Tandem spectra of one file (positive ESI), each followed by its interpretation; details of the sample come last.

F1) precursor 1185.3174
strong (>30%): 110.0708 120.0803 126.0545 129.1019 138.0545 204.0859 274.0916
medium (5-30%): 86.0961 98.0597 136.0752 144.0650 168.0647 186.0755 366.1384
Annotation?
Low-mass fragments fit 168.0647 C8H10NO3+, 144.0650 C6H10NO3+, 138.0545 C7H8NO2+, 136.0752 C8H10NO+, 129.1019 C6H13N2O+, 126.0545 C6H8NO2+, 120.0803 C8H10N+, 110.0708 C5H8N3+, 98.0597 C5H8NO+, 86.0961 C5H12N+. Elutes at 459 s. CE 35.

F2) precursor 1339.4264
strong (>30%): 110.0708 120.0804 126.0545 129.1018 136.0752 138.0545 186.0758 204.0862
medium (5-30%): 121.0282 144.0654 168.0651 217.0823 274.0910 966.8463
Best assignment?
Low-mass fragments fit 168.0651 C8H10NO3+, 144.0654 C6H10NO3+, 138.0545 C7H8NO2+, 136.0752 C8H10NO+, 129.1018 C6H13N2O+, 126.0545 C6H8NO2+, 120.0804 C8H10N+, 110.0708 C5H8N3+. Elutes at 461 s. CE 35.

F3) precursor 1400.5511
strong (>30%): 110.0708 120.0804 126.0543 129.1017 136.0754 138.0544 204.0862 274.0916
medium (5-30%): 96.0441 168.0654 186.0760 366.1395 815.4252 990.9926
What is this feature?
Low-mass fragments fit 168.0654 C8H10NO3+, 138.0544 C7H8NO2+, 136.0754 C8H10NO+, 129.1017 C6H13N2O+, 126.0543 C6H8NO2+, 120.0804 C8H10N+, 110.0708 C5H8N3+, 96.0441 C5H6NO+. Elutes at 461 s. CE 35.

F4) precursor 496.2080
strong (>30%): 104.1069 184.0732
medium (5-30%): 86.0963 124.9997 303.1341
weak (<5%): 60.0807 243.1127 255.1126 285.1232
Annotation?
Low-mass fragments fit 104.1069 C5H14NO+, 86.0963 C5H12N+. The spectrum may be mixed. Elutes at 461 s. CE 35.

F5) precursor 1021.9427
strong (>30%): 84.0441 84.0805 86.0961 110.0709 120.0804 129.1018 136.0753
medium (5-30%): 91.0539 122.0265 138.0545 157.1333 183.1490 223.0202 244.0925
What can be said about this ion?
Low-mass fragments fit 157.1333 C8H17N2O+, 138.0545 C7H8NO2+, 136.0753 C8H10NO+, 129.1018 C6H13N2O+, 120.0804 C8H10N+, 110.0709 C5H8N3+, 91.0539 C7H7+, 86.0961 C5H12N+, 84.0805 C5H10N+, 84.0441 C4H6NO+. The spectrum may be mixed. Elutes at 462 s. CE 35.

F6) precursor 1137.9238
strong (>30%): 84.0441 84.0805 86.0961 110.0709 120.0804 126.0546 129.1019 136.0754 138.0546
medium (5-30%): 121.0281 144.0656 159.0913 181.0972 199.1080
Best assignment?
Low-mass fragments fit 159.0913 C10H11N2+, 138.0546 C7H8NO2+, 136.0754 C8H10NO+, 129.1019 C6H13N2O+, 126.0546 C6H8NO2+, 120.0804 C8H10N+, 110.0709 C5H8N3+, 86.0961 C5H12N+, 84.0805 C5H10N+, 84.0441 C4H6NO+. Elutes at 464 s. CE 35.

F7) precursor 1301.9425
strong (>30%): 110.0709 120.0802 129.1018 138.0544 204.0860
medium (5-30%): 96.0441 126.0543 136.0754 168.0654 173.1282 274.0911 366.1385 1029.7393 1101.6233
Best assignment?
Low-mass fragments fit 173.1282 C8H17N2O2+, 168.0654 C8H10NO3+, 138.0544 C7H8NO2+, 136.0754 C8H10NO+, 129.1018 C6H13N2O+, 126.0543 C6H8NO2+, 120.0802 C8H10N+, 110.0709 C5H8N3+, 96.0441 C5H6NO+. Elutes at 464 s. CE 35.

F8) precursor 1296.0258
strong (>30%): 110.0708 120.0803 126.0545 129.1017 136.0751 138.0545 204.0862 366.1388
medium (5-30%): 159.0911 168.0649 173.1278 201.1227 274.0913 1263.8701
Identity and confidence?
Low-mass fragments fit 173.1278 C8H17N2O2+, 168.0649 C8H10NO3+, 159.0911 C10H11N2+, 138.0545 C7H8NO2+, 136.0751 C8H10NO+, 129.1017 C6H13N2O+, 126.0545 C6H8NO2+, 120.0803 C8H10N+, 110.0708 C5H8N3+. Elutes at 465 s. CE 35.

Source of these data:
Organism or sample type: Homo sapiens
Acquired on: Thermo Orbitrap Fusion Lumos Tribrid
Sample metadata: method: reversed-phase positive; clinical group: leukemia, short-term responder to CD19 CAR T therapy; treatment: CD19 CAR T cell therapy; time: day 28 after CAR T infusion; material: bone marrow serum; sample source: Bone marrow serum
Title: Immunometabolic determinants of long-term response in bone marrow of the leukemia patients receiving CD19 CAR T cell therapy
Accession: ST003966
